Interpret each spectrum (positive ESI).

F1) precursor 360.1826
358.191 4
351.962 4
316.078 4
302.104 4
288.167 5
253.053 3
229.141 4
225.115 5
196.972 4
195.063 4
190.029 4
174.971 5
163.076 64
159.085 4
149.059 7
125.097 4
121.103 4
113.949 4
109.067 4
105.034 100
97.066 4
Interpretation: Fragment formulas: 302.104 C16H16NO5+, 163.076 C10H11O2+, 149.059 C9H9O2+, 125.097 C8H13O+, 105.034 C7H5O+, 97.066 C6H9O+. Tentatively Di(propylene glycol) dibenzoate, CC(COCC(C)OC(=O)c1ccccc1)OC(=O)c1ccccc1 or a related isomer (C20H22O5, [M+NH4]+). Class: Benzene and substituted derivatives. Confidence 0.64. tR 1101 s.
Structure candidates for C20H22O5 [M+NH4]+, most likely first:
- Di(propylene glycol) dibenzoate, CC(COCC(C)OC(=O)c1ccccc1)OC(=O)c1ccccc1, p=0.33
- 2-(2-benzoyloxypropoxy)propyl benzoate, CC(COC(=O)c1ccccc1)OCC(C)OC(=O)c1ccccc1, p=0.16
- 2-(1-benzoyloxypropan-2-yloxy)propyl benzoate, CC(COC(=O)c1ccccc1)OC(C)COC(=O)c1ccccc1, p=0.10
- 3-(3-benzoyloxypropoxy)propyl benzoate, O=C(OCCCOCCCOC(=O)c1ccccc1)c1ccccc1, p=0.08
- none of these, p=0.33

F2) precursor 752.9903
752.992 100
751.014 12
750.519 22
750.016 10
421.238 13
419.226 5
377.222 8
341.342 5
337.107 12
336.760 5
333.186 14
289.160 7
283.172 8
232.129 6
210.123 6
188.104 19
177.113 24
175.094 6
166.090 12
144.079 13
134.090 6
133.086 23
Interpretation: Not annotated. tR 1151 s.

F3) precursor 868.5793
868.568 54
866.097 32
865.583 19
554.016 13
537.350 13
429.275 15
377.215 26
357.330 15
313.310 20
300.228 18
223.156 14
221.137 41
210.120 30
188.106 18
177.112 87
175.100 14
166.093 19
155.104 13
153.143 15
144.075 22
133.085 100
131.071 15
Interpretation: Small ions: 144.075 C5H10N3O2+. tR 828 s.

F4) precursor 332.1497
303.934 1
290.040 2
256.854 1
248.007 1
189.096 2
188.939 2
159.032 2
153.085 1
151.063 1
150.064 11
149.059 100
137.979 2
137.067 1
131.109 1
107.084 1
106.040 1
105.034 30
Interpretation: Fragments: 149.059 C9H9O2+, 105.034 C7H5O+. Likely Diethylene glycol dibenzoate, O=C(OCCOCCOC(=O)c1ccccc1)c1ccccc1 or a close isomer (C18H18O5, [M+NH4]+). Class: Benzene and substituted derivatives. Confidence 0.88. tR 1082 s.
Structure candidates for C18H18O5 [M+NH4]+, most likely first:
- Diethylene glycol dibenzoate, O=C(OCCOCCOC(=O)c1ccccc1)c1ccccc1, p=0.48
- none of these, p=0.52

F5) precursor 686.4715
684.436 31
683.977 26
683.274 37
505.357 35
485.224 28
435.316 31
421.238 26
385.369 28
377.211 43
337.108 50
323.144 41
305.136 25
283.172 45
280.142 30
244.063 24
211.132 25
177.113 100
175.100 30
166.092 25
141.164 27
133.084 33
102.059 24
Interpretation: A weak lead: PE 30:0, C35H70NO8P, [M+Na]+. Another ion of the same compound would help confirm this. Confidence 0.63. tR 1146 s.

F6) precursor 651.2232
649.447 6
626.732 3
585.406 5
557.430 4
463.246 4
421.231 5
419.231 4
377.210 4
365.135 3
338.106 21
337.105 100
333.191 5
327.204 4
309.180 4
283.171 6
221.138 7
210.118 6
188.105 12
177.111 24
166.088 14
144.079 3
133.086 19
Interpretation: Ion formula probably C36H36NaO10+. This scan alone may not settle the call. Confidence 0.71. tR 1195 s.

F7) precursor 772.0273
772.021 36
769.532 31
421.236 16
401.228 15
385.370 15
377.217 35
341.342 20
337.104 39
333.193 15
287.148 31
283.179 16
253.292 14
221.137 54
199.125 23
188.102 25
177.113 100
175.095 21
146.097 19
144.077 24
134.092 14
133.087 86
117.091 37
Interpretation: Unknown. tR 1151 s.

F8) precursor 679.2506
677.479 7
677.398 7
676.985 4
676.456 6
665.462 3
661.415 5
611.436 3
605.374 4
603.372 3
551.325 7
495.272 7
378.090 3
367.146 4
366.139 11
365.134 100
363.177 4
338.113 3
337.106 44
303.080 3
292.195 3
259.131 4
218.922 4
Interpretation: Tentative formulas, best first: C40H39O10+ (score 0.13, explains 58%). tR 841 s.

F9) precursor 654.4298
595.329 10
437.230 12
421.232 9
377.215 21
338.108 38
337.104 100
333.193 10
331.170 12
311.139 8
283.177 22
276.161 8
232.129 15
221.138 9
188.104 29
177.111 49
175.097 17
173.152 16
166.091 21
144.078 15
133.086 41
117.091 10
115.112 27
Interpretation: Tentative formulas, best first: C32H65NO10P+ (score 0.08, explains 97%). tR 1191 s.

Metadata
Study organism: Colostethus panamansis
Acquired on: maXis
Study design: Bacterial isolates cultured from the skin of Panamanian rocket frogs were extracted and profiled by LC-MS/MS to map metabolites onto a 3D frog model. Isolates come from dorsal and ventral body regions of four frogs. Controls include an R2A medium blank and pure compounds.
Medium: R2A broth
Extract: ethyl acetate
Setting: dorsal skin
Dataset: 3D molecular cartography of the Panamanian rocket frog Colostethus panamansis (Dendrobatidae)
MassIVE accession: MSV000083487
